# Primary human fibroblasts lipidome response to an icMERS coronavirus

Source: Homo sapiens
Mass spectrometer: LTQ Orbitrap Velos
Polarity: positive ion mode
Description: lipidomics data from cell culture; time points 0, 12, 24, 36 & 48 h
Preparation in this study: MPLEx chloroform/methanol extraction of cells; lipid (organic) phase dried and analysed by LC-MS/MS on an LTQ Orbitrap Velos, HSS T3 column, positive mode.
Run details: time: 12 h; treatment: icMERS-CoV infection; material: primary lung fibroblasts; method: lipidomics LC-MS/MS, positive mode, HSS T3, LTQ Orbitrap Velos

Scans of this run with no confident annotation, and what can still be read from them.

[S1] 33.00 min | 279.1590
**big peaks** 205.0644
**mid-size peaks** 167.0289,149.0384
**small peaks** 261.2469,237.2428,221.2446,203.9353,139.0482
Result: The ion is C16H23O4+. This scan alone may not settle the call. Some main peaks are unassigned, so the spectrum may be mixed.

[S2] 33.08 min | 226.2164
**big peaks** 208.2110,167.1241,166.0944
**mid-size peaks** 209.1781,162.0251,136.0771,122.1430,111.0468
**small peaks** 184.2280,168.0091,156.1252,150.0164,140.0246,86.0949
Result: Tentative composition C14H28NO+. Some main peaks are unassigned, so the spectrum may be mixed.

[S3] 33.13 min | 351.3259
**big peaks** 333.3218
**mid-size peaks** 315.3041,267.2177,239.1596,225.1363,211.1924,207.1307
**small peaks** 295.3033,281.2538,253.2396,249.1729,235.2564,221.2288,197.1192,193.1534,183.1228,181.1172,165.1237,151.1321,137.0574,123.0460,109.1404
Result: The ion is C23H43O2+. This scan alone may not settle the call. Some main peaks are unassigned, so the spectrum may be mixed.

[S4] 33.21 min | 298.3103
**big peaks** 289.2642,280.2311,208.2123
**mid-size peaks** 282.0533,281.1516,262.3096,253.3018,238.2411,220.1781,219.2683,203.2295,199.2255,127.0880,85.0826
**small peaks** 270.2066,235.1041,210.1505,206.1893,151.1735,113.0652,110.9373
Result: The ion is C19H40NO+. Some main peaks are unassigned, so the spectrum may be mixed.

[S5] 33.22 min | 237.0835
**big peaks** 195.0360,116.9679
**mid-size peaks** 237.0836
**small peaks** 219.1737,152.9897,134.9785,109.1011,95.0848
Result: Reads as calcium adduct ion (CaC8H21O3S+).

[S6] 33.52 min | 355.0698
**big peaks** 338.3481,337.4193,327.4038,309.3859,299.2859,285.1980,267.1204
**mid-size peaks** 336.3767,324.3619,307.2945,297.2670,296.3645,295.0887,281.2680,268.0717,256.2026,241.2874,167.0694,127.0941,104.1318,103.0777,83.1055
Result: Reads as siloxane background ion. This scan alone may not settle the call.

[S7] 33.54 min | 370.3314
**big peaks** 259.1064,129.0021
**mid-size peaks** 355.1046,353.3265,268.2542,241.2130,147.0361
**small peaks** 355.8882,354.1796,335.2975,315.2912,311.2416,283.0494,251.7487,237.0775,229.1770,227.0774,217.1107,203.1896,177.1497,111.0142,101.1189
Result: The ion is C22H44NO3+. This scan alone may not settle the call. Some main peaks are unassigned, so the spectrum may be mixed.

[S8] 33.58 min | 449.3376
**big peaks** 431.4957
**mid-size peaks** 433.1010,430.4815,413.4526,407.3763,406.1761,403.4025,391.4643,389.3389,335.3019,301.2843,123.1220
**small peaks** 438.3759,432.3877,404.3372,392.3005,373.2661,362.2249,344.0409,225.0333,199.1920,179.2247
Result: Tentative composition C26H45N2O4+. This scan alone may not settle the call. Some main peaks are unassigned, so the spectrum may be mixed.

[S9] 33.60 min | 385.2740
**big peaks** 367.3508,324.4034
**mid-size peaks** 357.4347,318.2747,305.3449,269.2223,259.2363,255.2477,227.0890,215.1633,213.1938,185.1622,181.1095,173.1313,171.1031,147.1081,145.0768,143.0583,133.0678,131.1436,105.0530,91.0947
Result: Tentative composition C25H37O3+. This scan alone may not settle the call. Some main peaks are unassigned, so the spectrum may be mixed.

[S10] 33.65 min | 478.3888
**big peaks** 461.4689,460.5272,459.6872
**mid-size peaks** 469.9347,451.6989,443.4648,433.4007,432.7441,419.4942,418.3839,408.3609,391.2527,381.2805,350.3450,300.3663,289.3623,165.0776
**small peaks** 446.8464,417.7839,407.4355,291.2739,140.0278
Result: Tentative composition C29H52NO4+. Some main peaks are unassigned, so the spectrum may be mixed.

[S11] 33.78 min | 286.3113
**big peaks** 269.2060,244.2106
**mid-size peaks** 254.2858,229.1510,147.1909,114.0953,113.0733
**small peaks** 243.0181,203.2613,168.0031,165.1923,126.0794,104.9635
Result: Tentative composition C18H40NO+. This scan alone may not settle the call. Some main peaks are unassigned, so the spectrum may be mixed.

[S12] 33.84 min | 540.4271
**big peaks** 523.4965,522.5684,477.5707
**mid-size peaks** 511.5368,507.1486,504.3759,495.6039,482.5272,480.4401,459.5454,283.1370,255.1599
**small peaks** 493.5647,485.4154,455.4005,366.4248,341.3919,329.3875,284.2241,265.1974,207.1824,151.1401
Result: The ion is C31H58NO6+. This scan alone may not settle the call. Some main peaks are unassigned, so the spectrum may be mixed.

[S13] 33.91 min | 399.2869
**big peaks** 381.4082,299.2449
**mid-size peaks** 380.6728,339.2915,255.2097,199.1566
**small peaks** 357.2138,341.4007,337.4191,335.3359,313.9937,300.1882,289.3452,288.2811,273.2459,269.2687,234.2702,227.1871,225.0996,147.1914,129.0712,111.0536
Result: Tentative composition C24H40NaO3+. This scan alone may not settle the call. Some main peaks are unassigned, so the spectrum may be mixed.

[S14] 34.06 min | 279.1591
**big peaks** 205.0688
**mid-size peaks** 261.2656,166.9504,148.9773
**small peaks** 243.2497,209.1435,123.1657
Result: The ion is C16H23O4+. This scan alone may not settle the call. Some main peaks are unassigned, so the spectrum may be mixed.

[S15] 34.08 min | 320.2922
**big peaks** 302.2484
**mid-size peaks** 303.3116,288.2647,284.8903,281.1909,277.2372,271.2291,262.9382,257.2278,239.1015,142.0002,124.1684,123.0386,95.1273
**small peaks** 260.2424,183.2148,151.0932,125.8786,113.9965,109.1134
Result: Tentative composition C19H39NNaO+. This ion alone may not settle the call. Some main peaks are unassigned, so the spectrum may be mixed.

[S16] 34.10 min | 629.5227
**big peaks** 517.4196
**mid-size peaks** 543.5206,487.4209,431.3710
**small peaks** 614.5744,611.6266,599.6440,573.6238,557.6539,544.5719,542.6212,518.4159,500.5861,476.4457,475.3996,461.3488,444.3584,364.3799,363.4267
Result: Reads as inorganic or metal-containing ion. This scan alone may not settle the call.

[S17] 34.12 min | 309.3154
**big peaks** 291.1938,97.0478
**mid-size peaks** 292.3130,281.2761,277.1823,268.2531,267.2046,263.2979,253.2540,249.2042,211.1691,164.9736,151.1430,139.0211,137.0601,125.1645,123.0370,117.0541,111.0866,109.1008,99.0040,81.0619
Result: The ion is C21H41O+. This scan alone may not settle the call. Some main peaks are unassigned, so the spectrum may be mixed.

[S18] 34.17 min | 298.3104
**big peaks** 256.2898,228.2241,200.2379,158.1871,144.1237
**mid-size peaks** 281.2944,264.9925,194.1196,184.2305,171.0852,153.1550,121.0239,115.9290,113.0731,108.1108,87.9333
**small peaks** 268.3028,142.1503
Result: Ion C19H40NO+, likely [M+H]+ of C19H39NO; structure open. Some main peaks are unassigned, so the spectrum may be mixed.

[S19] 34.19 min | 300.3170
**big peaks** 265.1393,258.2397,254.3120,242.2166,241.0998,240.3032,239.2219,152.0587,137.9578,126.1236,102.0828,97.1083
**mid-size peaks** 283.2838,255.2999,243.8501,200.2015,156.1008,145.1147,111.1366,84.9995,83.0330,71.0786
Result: Tentative composition C19H40NO+. What was isolated is the M+2 isotope of that ion.

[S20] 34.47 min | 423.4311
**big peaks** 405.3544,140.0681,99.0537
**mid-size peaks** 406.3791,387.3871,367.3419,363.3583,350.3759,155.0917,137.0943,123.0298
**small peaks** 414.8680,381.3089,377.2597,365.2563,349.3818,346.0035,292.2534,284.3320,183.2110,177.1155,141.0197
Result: Tentative composition C27H55N2O+. This scan alone may not settle the call. Some main peaks are unassigned, so the spectrum may be mixed.

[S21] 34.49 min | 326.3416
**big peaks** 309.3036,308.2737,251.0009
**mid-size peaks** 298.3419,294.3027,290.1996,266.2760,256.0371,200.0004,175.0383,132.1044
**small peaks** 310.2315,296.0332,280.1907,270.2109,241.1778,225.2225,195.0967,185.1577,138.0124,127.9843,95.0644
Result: Tentative composition C21H44NO+. This scan alone may not settle the call. Some main peaks are unassigned, so the spectrum may be mixed.

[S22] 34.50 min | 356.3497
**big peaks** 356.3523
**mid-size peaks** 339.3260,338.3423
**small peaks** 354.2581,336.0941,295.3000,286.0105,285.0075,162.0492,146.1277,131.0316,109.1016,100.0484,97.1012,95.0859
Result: Small ions: 109.1016 C8H13+, 97.1012 C7H13+, 95.0859 C7H11+.
